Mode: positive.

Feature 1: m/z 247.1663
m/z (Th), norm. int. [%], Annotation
124.0870, 100, C6H10N3+
247.1665, 16, C12H19N6+ (precursor)
148.0854, 11, C8H10N3+
206.1351, 4, 
189.1129, 3, 
125.0894, 3, 
99.0973, 2, 
Call: Best ion formula, uncertain: C12H19N6+. This scan alone may not settle the call. Estimated probability 0.90. Observed at 601 s.

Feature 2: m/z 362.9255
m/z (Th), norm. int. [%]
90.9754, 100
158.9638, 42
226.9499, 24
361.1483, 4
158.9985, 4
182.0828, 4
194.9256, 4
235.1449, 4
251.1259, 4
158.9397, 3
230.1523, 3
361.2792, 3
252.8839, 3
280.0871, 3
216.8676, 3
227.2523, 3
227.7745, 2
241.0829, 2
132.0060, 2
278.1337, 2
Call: Likely inorganic or metal-containing ion. Estimated probability 0.80. Observed at 600 s.

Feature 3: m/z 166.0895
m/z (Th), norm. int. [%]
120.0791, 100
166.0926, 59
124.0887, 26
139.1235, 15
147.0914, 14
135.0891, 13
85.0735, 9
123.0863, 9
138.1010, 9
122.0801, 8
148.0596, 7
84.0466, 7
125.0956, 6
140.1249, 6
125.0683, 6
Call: Not annotated. Observed at 566 s.

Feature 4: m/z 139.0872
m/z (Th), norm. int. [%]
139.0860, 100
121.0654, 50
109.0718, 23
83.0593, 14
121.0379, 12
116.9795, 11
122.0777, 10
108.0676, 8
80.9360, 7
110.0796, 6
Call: Best ion formula, uncertain: C7H11N2O+. This scan alone may not settle the call. Observed at 534 s.

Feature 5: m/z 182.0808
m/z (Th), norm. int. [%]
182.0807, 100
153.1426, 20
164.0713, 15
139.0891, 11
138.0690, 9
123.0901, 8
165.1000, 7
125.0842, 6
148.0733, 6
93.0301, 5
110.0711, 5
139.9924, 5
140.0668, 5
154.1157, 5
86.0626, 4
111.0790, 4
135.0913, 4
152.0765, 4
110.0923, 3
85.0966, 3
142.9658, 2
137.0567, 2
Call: Best ion formula, uncertain: C9H12NO3+. Observed at 554 s.

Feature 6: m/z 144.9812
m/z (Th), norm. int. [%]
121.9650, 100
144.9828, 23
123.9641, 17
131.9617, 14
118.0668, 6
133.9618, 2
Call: Likely inorganic or metal-containing ion. Estimated probability 0.80. Observed at 557 s.

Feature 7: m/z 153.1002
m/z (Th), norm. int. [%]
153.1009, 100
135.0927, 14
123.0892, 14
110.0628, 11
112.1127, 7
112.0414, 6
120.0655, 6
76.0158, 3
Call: Precursor loses CH2O to 123.0892. Observed at 586 s.

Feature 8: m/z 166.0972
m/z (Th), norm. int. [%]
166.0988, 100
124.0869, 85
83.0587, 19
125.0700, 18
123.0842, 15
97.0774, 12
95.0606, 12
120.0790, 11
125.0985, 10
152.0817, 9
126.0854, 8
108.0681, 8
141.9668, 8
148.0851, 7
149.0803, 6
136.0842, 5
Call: Formula candidates: C8H12N3O+ (35% of fragment height). Precursor loses C2H2O to 124.0869. Small ions: 148.0851 C8H10N3+. Observed at 599 s.

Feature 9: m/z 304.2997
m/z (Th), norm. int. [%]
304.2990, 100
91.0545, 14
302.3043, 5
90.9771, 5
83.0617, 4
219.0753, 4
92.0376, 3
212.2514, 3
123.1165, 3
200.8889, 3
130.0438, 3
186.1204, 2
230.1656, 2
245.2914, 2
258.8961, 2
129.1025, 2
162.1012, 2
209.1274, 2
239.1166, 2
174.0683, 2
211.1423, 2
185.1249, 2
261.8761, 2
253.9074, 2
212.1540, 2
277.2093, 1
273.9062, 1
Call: Composition C21H38N+; not identified further. This scan alone may not settle the call. Observed at 601 s.

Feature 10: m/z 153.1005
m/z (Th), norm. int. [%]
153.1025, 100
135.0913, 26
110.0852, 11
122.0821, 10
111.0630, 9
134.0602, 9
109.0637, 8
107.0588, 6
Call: Precursor loses C2H6O to 107.0588. Small ions: 107.0588 C6H7N2+. Observed at 553 s.

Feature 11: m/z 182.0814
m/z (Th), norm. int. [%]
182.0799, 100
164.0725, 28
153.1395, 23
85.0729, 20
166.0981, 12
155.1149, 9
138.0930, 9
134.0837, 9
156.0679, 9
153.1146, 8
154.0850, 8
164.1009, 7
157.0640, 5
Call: Best ion formula, uncertain: C9H12NO3+. This scan alone may not settle the call. Observed at 597 s.

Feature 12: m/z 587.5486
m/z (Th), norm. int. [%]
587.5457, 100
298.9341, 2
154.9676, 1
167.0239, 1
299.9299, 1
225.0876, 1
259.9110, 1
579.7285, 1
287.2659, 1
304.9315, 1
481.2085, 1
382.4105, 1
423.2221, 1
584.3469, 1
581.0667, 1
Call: Composition C36H72N2NaO2+; not identified further. Another ion of the same compound would help confirm this. Observed at 571 s.

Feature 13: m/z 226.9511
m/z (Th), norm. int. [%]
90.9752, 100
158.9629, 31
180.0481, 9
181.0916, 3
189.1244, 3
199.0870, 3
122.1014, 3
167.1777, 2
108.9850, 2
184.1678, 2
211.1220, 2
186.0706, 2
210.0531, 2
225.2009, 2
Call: Likely inorganic or metal-containing ion. Estimated probability 0.80. Observed at 598 s.

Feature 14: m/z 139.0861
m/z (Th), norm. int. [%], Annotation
139.0867, 100, C7H11N2O+ (precursor)
121.0755, 42, C7H9N2+
93.0715, 13, 
121.0393, 9, 
120.0449, 8, 
122.0749, 7, 
107.0587, 5, C6H7N2+
97.0451, 4, 
Call: C7H11N2O+; most likely C7H10N2O as [M+H]+. No structure assigned. This scan alone may not settle the call. Estimated probability 0.85. Observed at 570 s.
Chance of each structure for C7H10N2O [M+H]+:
- 2-hydroxy-1-methyl-3,4-dihydro-2H-pyridine-5-carbonitrile, CN1C=C(C#N)CCC1O 14%
- (5-cyclopropyl-1H-imidazol-2-yl)methanol, OCc1ncc(C2CC2)[nH]1 5%
- 6-methyl-6,7-dihydro-5H-pyrrolo[1,2-a]imidazol-7-ol, CC1Cn2ccnc2C1O 4%
- something else 77%

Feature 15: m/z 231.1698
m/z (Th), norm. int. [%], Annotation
86.0949, 100, C5H12N+
196.0959, 11, 
182.1059, 9, 
231.1727, 9, 
199.1151, 8, 
87.0987, 7, 
147.0732, 7, 
161.0779, 7, 
184.1634, 7, 
158.0950, 6, 
184.8910, 6, 
188.9059, 6, 
190.9036, 6, 
216.0830, 6, 
185.1638, 6, C10H21N2O+
186.0769, 5, 
Call: C11H23N2O3+; most likely C11H22N2O3 as [M+H]+. No structure assigned. Likely class: Carboxylic acids and derivatives. Estimated probability 0.89. Observed at 555 s.
Chance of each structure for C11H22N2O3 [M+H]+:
- Leucylvaline, CC(C)CC(N)C(=O)NC(C(=O)O)C(C)C 12%
- something else 88%

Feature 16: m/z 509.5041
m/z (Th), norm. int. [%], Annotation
282.2782, 100, C18H36NO+
509.5003, 70, C32H65N2O2+ (precursor)
254.2458, 69, C16H32NO+
271.2754, 59, 
299.3048, 45, C18H39N2O+
281.2961, 25, 
256.2521, 16, 
272.2808, 15, 
284.2938, 14, C18H38NO+
283.2799, 14, 
253.2645, 12, 
255.2456, 9, 
89.0610, 8, 
81.0747, 6, 
254.2774, 6, 
469.3432, 6, 
132.0776, 6, 
271.3336, 6, 
300.3096, 6, 
140.1081, 5, 
443.2261, 5, 
507.3149, 5, 
262.2239, 4, 
449.4262, 4, 
491.5013, 4, 
342.1726, 4, 
457.1269, 4, 
506.5345, 4, 
79.0538, 4, C6H7+
88.0760, 4, C4H10NO+
273.2795, 4, 
506.8160, 4, 
354.1939, 4, 
469.3084, 4, 
506.3983, 4, 
235.1389, 4, 
Call: Tentatively N-[2-(tetradecanoylamino)ethyl]hexadecanamide, CCCCCCCCCCCCCCCC(=O)NCCNC(=O)CCCCCCCCCCCCC or a related isomer (C32H64N2O2, [M+H]+). This scan alone may not settle the call. Estimated probability 0.61. Observed at 559 s.
Chance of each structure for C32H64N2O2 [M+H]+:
- N-[2-(tetradecanoylamino)ethyl]hexadecanamide, CCCCCCCCCCCCCCCC(=O)NCCNC(=O)CCCCCCCCCCCCC 61%
- something else 39%

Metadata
Organism: Enterococcus faecium
MS platform: maXis 4G
Preparation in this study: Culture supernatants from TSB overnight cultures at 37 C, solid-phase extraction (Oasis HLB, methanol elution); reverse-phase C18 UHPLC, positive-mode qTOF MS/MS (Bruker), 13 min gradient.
Material: culture supernatant
Extract: solid-phase extraction, methanol eluate
Medium: tryptic soy broth
Study: AMG Bloom Attack
